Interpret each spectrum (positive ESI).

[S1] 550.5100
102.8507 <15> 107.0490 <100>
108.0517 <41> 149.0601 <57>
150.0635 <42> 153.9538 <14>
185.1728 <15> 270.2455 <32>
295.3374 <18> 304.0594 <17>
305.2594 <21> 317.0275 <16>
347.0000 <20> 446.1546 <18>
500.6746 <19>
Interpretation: Tentative composition C35H66NO3+. The selected precursor is its M+2 isotope peak. Elutes at 23.3 min.

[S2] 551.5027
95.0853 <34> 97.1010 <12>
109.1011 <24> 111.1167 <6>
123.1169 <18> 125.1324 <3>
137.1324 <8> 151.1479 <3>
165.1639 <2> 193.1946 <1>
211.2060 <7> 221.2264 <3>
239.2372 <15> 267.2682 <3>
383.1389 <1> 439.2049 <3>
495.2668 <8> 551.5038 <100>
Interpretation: The ion is C35H67O4+. Likely class: Glycerolipids. Elutes at 23.2 min.
Peak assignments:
95.0853 = C7H11+
97.1010 = C7H13+
109.1011 = C8H13+
111.1167 = C8H15+
123.1169 = C9H15+
125.1324 = C9H17+
137.1324 = C10H17+
151.1479 = C11H19+
165.1639 = C12H21+
211.2060 = C14H27O+
221.2264 = C16H29+
239.2372 = C16H31O+
267.2682 = C18H35O+
551.5038 = precursor

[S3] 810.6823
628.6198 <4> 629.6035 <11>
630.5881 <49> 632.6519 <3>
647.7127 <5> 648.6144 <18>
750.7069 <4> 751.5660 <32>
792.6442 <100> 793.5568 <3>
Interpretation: Tentative composition C48H92NO8+. A better scan would help confirm this. Elutes at 23.3 min.

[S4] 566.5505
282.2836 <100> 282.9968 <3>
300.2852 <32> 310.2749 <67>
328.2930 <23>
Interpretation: Tentative composition C36H72NO3+. A better scan would help confirm this. Some main peaks are unassigned, so the spectrum may be mixed. Elutes at 23.3 min.

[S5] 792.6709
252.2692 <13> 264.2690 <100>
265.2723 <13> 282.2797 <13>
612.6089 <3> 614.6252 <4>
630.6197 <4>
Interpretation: Likely the lipid HexCer 42:2;O2 (C48H91NO8, [M+H-H2O]+). Elutes at 23.3 min.
Peak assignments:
252.2692 = C17H34N+
264.2690 = C18H34N+
282.2797 = C18H36NO+
614.6252 = C42H80NO+

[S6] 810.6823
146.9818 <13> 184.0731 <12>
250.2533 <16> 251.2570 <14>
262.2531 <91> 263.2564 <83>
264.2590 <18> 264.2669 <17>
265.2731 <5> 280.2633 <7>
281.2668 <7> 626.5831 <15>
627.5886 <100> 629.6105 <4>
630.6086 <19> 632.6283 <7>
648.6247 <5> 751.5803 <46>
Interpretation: The ion is C48H92NO8+. Elutes at 23.3 min.

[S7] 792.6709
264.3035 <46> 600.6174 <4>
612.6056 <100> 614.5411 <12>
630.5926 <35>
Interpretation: Tentatively the lipid HexCer 42:2;O2 (C48H91NO8, [M+H-H2O]+). Elutes at 23.3 min.
Peak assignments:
630.5926 = C42H78O3+•

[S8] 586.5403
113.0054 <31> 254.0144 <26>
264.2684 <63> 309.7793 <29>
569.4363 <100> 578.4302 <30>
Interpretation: Tentative composition C35H72NO5+. Elutes at 23.1 min.

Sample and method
Mass spectrometer: LTQ Velos ETD
Method: lipidomics LC-MS/MS positive mode
Run type: pooled QC
Project: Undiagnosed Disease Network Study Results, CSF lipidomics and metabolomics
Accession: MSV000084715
